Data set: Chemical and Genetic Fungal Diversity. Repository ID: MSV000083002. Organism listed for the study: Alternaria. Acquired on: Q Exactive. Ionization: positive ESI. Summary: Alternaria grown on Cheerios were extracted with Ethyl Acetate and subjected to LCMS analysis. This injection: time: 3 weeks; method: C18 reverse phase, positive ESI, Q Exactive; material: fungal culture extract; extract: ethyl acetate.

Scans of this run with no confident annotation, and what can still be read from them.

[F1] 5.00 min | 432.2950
strong (>30%): 74.0236 [C2H4NO2+] 95.0491 [C6H7O+] 104.0341 [C3H6NO3+] 354.2634 [C20H36NO4+ loss of C2H6O3] 372.2738 [C20H38NO5+ loss of C2H4O2]
medium (5-30%): 60.0446 [C2H6NO+] 67.0543 [C5H7+] 69.0699 [C5H9+] 70.0287 [C3H4NO+] 81.0698 [C6H9+] 83.0854 [C6H11+] 95.0854 [C7H11+] 109.1012 [C8H13+] 121.1011 [C9H13+] 133.1011 [C10H13+] 146.0444 [C5H8NO4+] 151.0389 [C8H7O3+] 165.0545 [C9H9O3+] 181.0494 [C9H9O4+] 185.0443 [C8H9O5+] 207.0652 [C11H11O4+] 249.1119 271.2054 [C19H27O+ loss of C3H15NO6] 290.2474 [C19H32NO+ loss of C3H10O6] 292.2634 [C19H34NO+ loss of C3H8O6] 308.2576 [C19H34NO2+ loss of C3H8O5] 336.2528 [C20H34NO3+ loss of C2H8O4] 355.2665
Call: Likely 4-acetyloxy-2-amino-3,5,14-trihydroxyicos-6-enoic acid, CCCCCCC(O)CCCCCCC=CC(O)C(OC(C)=O)C(O)C(N)C(=O)O or a close isomer (C22H41NO7, [M+H]+).
Structure candidates for C22H41NO7 [M+H]+, most likely first: Sphingofungin C, CCCCCCC(O)CCCCCCC=CC(OC(C)=O)C(O)C(O)C(N)C(=O)O: 0.21; 4-acetyloxy-2-amino-3,5,14-trihydroxyicos-6-enoic acid, CCCCCCC(O)CCCCCCC=CC(O)C(OC(C)=O)C(O)C(N)C(=O)O: 0.04; not listed: 0.75

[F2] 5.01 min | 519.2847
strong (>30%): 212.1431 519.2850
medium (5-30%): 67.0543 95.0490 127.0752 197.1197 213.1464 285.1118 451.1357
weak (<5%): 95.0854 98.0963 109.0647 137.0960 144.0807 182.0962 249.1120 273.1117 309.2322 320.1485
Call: Ranked ion formulas (unconfirmed): C31H39N2O5+ (90% of fragment height). Under C31H39N2O5+: fragment formulas: 309.2322 C21H29N2+, 285.1118 C17H17O4+, 273.1117 C16H17O4+, 212.1431 C15H18N+, 137.0960 C9H13O+, 127.0752 C7H11O2+, 109.0647 C7H9O+, 98.0963 C6H12N+, 95.0490 C6H7O+, 67.0543 C5H7+. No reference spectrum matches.

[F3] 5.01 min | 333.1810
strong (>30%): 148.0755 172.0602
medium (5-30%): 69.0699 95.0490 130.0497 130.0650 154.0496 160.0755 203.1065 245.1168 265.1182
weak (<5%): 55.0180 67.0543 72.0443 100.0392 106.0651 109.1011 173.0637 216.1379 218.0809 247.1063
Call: Precursor loses C5H8 to 265.1182. Small ions: 172.0602 C7H10NO4+, 154.0496 C7H8NO3+, 130.0650 C9H8N+, 130.0497 C5H8NO3+, 95.0490 C6H7O+, 69.0699 C5H9+. Ranked ion formulas (unconfirmed): C18H25N2O4+ (94% of fragment height). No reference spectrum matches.

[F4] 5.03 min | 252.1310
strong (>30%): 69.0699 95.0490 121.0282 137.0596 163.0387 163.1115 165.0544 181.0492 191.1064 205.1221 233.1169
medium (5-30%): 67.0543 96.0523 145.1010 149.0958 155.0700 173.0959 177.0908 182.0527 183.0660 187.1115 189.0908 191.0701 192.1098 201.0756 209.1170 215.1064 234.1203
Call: Small ions: 155.0700 C8H11O3+, 95.0490 C6H7O+, 69.0699 C5H9+, 67.0543 C5H7+. No formula scored well. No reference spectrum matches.

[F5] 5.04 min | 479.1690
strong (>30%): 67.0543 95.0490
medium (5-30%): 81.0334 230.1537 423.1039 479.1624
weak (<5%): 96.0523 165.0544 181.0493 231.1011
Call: Small ions: 95.0490 C6H7O+, 81.0334 C5H5O+, 67.0543 C5H7+. No formula scored well. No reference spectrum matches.

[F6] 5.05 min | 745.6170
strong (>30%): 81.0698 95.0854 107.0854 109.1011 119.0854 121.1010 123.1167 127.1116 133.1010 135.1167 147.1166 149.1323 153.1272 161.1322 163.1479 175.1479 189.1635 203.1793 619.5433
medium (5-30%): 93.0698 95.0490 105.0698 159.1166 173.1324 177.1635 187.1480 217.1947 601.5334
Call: Ranked ion formulas (unconfirmed): C43H85O9+ (95% of fragment height). Top candidate: [M+H]+ of C43H84O9. Under C43H85O9+: main product ions: 217.1947 C16H25+, 203.1793 C15H23+, 189.1635 C14H21+, 187.1480 C14H19+, 177.1635 C13H21+, 175.1479 C13H19+, 173.1324 C13H17+, 163.1479 C12H19+, 161.1322 C12H17+, 159.1166 C12H15+, 153.1272 C10H17O+, 149.1323 C11H17+, 147.1166 C11H15+, 135.1167 C10H15+, 133.1010 C10H13+, 127.1116 C8H15O+, 123.1167 C9H15+, 121.1010 C9H13+, 119.0854 C9H11+, 109.1011 C8H13+, 107.0854 C8H11+, 105.0698 C8H9+, 95.0854 C7H11+, 95.0490 C6H7O+, 93.0698 C7H9+, 81.0698 C6H9+. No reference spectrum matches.

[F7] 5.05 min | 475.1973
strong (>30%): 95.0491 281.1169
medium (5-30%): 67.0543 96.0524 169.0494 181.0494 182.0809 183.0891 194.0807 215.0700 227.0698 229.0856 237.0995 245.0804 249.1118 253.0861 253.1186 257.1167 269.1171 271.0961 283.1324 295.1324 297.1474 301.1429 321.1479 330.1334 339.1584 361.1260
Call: Small ions: 169.0494 C8H9O4+, 95.0491 C6H7O+, 67.0543 C5H7+. Ranked ion formulas (unconfirmed): C26H27N4O5+ (96% of fragment height). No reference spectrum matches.

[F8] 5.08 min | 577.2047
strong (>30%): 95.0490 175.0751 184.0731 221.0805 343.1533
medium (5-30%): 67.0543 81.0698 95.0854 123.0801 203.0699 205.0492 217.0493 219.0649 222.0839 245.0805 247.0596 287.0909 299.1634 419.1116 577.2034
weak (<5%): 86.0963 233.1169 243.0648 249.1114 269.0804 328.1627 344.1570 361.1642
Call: Ranked ion formulas (unconfirmed): C32H33O10+ (94% of fragment height). Top candidate: [M+H]+ of C32H32O10. Under C32H33O10+: main product ions: 419.1116 C24H19O7+, 361.1642 C20H25O6+, 343.1533 C20H23O5+, 299.1634 C19H23O3+, 287.0909 C16H15O5+, 269.0804 C16H13O4+, 247.0596 C13H11O5+, 245.0805 C14H13O4+, 221.0805 C12H13O4+, 219.0649 C12H11O4+, 217.0493 C12H9O4+, 205.0492 C11H9O4+, 203.0699 C12H11O3+, 175.0751 C11H11O2+, 123.0801 C8H11O+, 95.0854 C7H11+, 95.0490 C6H7O+, 81.0698 C6H9+, 67.0543 C5H7+. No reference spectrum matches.

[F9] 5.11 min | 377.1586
strong (>30%): 95.0490 [C6H7O+] 238.1071
medium (5-30%): 67.0543 [C5H7+] 137.0596 [C8H9O2+] 153.0544 [C8H9O3+] 168.0779 181.0493 [C9H9O4+ loss of C11H16O3] 231.1012 [C14H15O3+ loss of C6H10O4] 239.1104 377.1591 [C20H25O7+ (precursor)]
weak (<5%): 96.0523 129.0545 [C6H9O3+] 154.0577 181.0728 193.0860 203.1064 249.1116 [C14H17O4+ loss of C6H8O3] 265.1070 273.1118 [C16H17O4+ loss of C4H8O3] 309.0962 [C15H17O7+ loss of C5H8] 331.1539 359.1479 [C20H23O6+ loss of H2O]
Call: Likely formula C20H24O7 ([M+H]+, ion C20H25O7+).

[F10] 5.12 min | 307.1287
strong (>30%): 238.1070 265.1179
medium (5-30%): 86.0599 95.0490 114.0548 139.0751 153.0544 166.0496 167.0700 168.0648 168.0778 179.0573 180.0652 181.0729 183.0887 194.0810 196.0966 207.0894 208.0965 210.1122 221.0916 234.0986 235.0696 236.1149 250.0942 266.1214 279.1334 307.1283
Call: Precursor loses CO to 279.1334, C2H2O to 265.1179. Ranked ion formulas (unconfirmed): C15H19N2O5+ (96% of fragment height). Top candidate: [M+H]+ of C15H18N2O5. Under C15H19N2O5+: peaks explained: 279.1334 C14H19N2O4+, 265.1179 C13H17N2O4+, 238.1070 C12H16NO4+, 221.0916 C11H13N2O3+, 210.1122 C11H16NO3+, 208.0965 C11H14NO3+, 196.0966 C10H14NO3+, 194.0810 C10H12NO3+, 180.0652 C9H10NO3+, 168.0648 C8H10NO3+, 167.0700 C9H11O3+, 166.0496 C8H8NO3+, 153.0544 C8H9O3+, 139.0751 C8H11O2+, 114.0548 C5H8NO2+, 95.0490 C6H7O+, 86.0599 C4H8NO+. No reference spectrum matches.

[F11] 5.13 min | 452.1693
strong (>30%): 95.0490 [C6H7O+] 233.1168 [C14H17O3+] 331.1298
medium (5-30%): 67.0543 [C5H7+] 83.0490 [C5H7O+] 117.0098 118.0650 [C8H8N+] 130.0650 [C9H8N+] 158.0598 [C10H8NO+] 165.0310 165.0537 [C9H9O3+] 174.0547 [C10H8NO2+] 175.0153 202.0496 [C11H8NO3+] 229.0850 [C14H13O3+] 247.0961 [C14H15O4+] 249.1116 [C14H17O4+] 275.0674 332.1331 377.0908 387.1920 395.1011 396.1044 433.1521 434.1568 452.1681 [C25H26NO7+ (precursor)]
weak (<5%): 96.0523 321.0280
Call: Ion formula probably C25H26NO7+.

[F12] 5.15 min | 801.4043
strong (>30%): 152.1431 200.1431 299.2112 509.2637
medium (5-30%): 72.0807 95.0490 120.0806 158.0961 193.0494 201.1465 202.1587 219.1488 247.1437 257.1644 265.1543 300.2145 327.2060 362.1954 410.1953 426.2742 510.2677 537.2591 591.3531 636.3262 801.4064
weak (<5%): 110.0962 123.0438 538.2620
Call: Small ions: 158.0961 C11H12N+, 152.1431 C10H18N+, 120.0806 C8H10N+, 95.0490 C6H7O+, 72.0807 C4H10N+. No formula scored well. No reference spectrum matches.

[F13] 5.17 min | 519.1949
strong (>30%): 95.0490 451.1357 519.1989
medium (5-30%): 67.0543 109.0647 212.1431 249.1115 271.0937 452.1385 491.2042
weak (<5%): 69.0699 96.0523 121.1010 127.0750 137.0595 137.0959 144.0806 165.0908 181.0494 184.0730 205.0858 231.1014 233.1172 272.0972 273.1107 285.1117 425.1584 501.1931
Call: Small ions: 144.0806 C10H10N+, 137.0959 C9H13O+, 109.0647 C7H9O+, 95.0490 C6H7O+, 67.0543 C5H7+. No formula scored well. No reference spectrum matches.

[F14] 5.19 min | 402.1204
strong (>30%): 89.0596 95.0490 [C6H7O+] 139.0388 [C8H6NNa+•] 143.0854 [C11H11+] 285.1480 297.1479 304.0491 315.1583 402.1201 [C24H17N3NaO2+ (precursor)]
medium (5-30%): 67.0543 [C5H7+] 71.0491 [C4H7O+] 83.0490 [C5H7O+] 95.0854 109.0647 [C7H9O+] 119.0853 131.0853 [C10H11+] 133.1010 145.0857 151.0751 161.0958 167.0701 [C10H10NNa+•] 179.0703 [C11H10NNa+•] 191.0700 [C12H10NNa+•] 193.0858 217.0858 221.0804 249.1117 259.1325
Call: [M+Na]+ of C24H17N3O2, probably Benzomalvin B, CN1C(=O)c2ccccc2-n2c(nc3ccccc3c2=O)C1=Cc1ccccc1. This ion alone may not settle the call.

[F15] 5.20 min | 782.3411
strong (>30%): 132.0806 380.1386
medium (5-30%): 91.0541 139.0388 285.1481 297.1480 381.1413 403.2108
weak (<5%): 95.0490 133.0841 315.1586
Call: Small ions: 139.0388 C7H7O3+, 132.0806 C9H10N+, 91.0541 C7H7+. Commonly read as 91.0541 (benzyl or tropylium), though other structures fit. No formula scored well. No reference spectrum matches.

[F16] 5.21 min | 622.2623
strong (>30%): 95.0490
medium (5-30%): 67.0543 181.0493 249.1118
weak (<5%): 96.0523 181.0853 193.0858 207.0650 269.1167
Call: Small ions: 95.0490 C6H7O+, 67.0543 C5H7+. Ranked ion formulas (unconfirmed): C34H40NO10+ (93% of fragment height). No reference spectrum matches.

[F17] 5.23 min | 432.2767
strong (>30%): 67.0543 [C5H7+] 81.0698 [C6H9+] 95.0490 [C6H7O+] 95.0854 [C7H11+] 279.2313 [C18H31O2+ loss of C4H11NO3S] 400.2507 [C21H38NO4S+ loss of CH4O]
medium (5-30%): 69.0699 [C5H9+] 74.0963 [C4H12N+] 83.0854 [C6H11+] 88.0392 [C3H6NO2+] 93.0697 [C7H9+] 107.0854 [C8H11+] 109.1010 [C8H13+] 120.0112 [C3H6NO2S+] 121.1010 [C9H13+] 122.0268 [C3H8NO2S+] 123.1166 [C9H15+] 137.1323 [C10H17+] 170.0995 [C9H16NS+] 173.1321 [C13H17+] 187.0784 [C9H15O2S+] 204.1050 [C9H18NO2S+] 216.1049 [C10H18NO2S+] 273.1118 293.1926 354.2452 [C20H36NO2S+ loss of C2H6O3] 382.2404 [C21H36NO3S+ loss of CH6O2] 401.2538
Call: Likely formula C22H41NO5S ([M+H]+, ion C22H42NO5S+).

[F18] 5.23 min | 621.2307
strong (>30%): 95.0490 [C6H7O+]
medium (5-30%): 67.0542 [C5H7+] 181.0492 [C9H9O4+] 249.1117 [C14H17O4+] 261.0753 [C14H13O5+] 355.1168 [C20H19O6+] 509.1797 [C28H29O9+ loss of C6H8O2]
weak (<5%): 137.0595 163.0750 181.0853 193.0856 [C11H13O3+] 207.0649 231.1010
Call: Ion formula probably C34H37O11+. This ion alone may not settle the call.

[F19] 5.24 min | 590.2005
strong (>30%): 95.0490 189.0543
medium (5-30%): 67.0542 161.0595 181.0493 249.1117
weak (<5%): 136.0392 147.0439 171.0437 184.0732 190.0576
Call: Ranked ion formulas (unconfirmed): C32H32NO10+ (93% of fragment height). Under C32H32NO10+: fragment formulas: 249.1117 C14H17O4+, 189.0543 C11H9O3+, 181.0493 C9H9O4+, 161.0595 C10H9O2+, 147.0439 C9H7O2+, 136.0392 C7H6NO2+, 95.0490 C6H7O+, 67.0542 C5H7+. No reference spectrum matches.
